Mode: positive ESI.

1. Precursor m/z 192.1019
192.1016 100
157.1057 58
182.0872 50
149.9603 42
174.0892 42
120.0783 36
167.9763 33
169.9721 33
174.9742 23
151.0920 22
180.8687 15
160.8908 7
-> Best ion formula, uncertain: C11H14NO2+. Some main peaks are unassigned, so the spectrum may be mixed. Eluted at 2.5 min.

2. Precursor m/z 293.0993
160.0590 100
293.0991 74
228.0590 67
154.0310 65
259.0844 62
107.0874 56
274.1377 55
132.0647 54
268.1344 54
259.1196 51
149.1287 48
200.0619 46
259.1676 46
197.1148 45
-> Best ion formula, uncertain: C10H17N2O8+. A better scan would help confirm this. Some main peaks are unassigned, so the spectrum may be mixed. Eluted at 2.5 min.

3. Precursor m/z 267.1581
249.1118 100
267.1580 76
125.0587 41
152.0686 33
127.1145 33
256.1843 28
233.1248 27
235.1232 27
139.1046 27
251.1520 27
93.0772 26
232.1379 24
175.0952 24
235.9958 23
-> Best ion formula, uncertain: C15H23O4+. A better scan would help confirm this. Some main peaks are unassigned, so the spectrum may be mixed. Eluted at 2.6 min.

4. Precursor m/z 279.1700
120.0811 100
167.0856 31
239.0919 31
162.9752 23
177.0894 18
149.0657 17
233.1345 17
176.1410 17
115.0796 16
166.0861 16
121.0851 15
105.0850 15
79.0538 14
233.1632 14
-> Mass differences fit CH2O2 to 233.1632. Fragments with one fitting formula: 120.0811 C8H10N+, 79.0538 C6H7+. Eluted at 2.7 min.

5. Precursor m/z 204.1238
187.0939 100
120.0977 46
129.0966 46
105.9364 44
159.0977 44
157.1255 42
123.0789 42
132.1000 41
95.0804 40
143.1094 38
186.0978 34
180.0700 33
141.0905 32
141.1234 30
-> Composition C9H18NO4+; not identified further. A better scan would help confirm this. Some main peaks are unassigned, so the spectrum may be mixed. Eluted at 2.5 min.

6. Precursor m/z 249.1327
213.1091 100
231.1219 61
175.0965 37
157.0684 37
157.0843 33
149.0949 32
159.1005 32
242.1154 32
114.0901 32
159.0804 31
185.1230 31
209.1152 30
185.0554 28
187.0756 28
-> Mass differences fit H2O to 231.1219. Best ion formula, uncertain: C11H21O6+. This ion alone may not settle the call. Eluted at 2.7 min.

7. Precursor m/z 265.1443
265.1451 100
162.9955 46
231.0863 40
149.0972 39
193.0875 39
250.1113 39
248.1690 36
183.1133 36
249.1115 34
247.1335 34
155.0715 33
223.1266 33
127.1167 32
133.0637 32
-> Mass differences fit H2O to 247.1335. Best ion formula, uncertain: C15H21O4+. Some main peaks are unassigned, so the spectrum may be mixed. Eluted at 2.6 min.

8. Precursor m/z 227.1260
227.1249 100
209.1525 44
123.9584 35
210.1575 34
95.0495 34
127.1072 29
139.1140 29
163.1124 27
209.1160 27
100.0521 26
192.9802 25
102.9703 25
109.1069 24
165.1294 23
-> Mass differences fit H2O to 209.1160. Eluted at 2.7 min.

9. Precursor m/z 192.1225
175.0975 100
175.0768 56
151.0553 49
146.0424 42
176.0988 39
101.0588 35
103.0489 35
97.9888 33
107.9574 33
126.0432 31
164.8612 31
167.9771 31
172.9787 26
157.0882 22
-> Mass differences fit C3H9NO2 to 101.0588. Best ion formula, uncertain: C8H18NO4+. Some main peaks are unassigned, so the spectrum may be mixed. Eluted at 2.8 min.

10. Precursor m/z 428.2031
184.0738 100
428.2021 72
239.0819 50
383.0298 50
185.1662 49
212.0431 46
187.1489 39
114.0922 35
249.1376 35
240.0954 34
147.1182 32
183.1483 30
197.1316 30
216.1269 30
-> Best ion formula, uncertain: C17H35NO9P+. A better scan would help confirm this. Eluted at 2.7 min.

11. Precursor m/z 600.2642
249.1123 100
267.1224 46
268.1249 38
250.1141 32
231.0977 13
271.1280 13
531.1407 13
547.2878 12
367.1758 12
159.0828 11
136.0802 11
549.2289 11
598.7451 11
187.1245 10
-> Tentatively Lyoniresinol 9'-glucoside, COc1cc(C2c3c(cc(OC)c(O)c3OC)CC(CO)C2COC2OC(CO)C(O)C(O)C2O)cc(OC)c1O or a related isomer (C28H38O13, [M+NH4]+). Likely class: Lignan glycosides. Estimated probability 0.65. Eluted at 2.8 min.
Chance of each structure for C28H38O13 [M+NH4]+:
  0.32 Lyoniresinol 9'-glucoside, COc1cc(C2c3c(cc(OC)c(O)c3OC)CC(CO)C2COC2OC(CO)C(O)C(O)C2O)cc(OC)c1O
  0.07 5,5'-Dimethoxylariciresinol 4-O-glucoside, COc1cc(CC2COC(c3cc(OC)c(OC4OC(CO)C(O)C(O)C4O)c(OC)c3)C2CO)cc(OC)c1O
  0.06 COc1cc(C2c3c(cc(OC)c(OC)c3O)CC(COC3OC(CO)C(O)C(O)C3O)C2CO)cc(O)c1OC
  0.55 not listed

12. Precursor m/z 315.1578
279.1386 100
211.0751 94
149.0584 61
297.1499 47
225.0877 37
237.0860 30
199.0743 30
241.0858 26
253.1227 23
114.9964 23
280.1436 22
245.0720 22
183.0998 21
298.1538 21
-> Ion C19H23O4+, likely [M+H]+ of C19H22O4; structure open. Eluted at 2.8 min.

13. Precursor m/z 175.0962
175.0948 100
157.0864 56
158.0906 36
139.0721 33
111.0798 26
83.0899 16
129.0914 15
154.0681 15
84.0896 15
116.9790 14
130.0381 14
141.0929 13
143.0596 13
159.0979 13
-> Mass differences fit H2O to 157.0864, CH2O2 to 129.0914, CH2O2 + H2O to 111.0798. Ion C8H15O4+, likely [M+H]+ of C8H14O4; structure open. Eluted at 2.8 min.

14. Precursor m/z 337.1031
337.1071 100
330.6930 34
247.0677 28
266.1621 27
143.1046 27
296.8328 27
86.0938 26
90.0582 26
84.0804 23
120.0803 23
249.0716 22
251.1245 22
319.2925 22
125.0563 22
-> Fragments with one fitting formula: 120.0803 C8H10N+, 84.0804 C5H10N+. Eluted at 2.5 min.

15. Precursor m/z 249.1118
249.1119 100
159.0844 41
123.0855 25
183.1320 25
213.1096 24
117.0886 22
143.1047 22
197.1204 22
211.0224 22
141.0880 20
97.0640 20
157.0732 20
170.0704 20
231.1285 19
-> Composition C14H17O4+; not identified further. A better scan would help confirm this. Some main peaks are unassigned, so the spectrum may be mixed. Eluted at 2.8 min.

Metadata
Study organism: Homo sapiens
MS platform: maXis
Preparation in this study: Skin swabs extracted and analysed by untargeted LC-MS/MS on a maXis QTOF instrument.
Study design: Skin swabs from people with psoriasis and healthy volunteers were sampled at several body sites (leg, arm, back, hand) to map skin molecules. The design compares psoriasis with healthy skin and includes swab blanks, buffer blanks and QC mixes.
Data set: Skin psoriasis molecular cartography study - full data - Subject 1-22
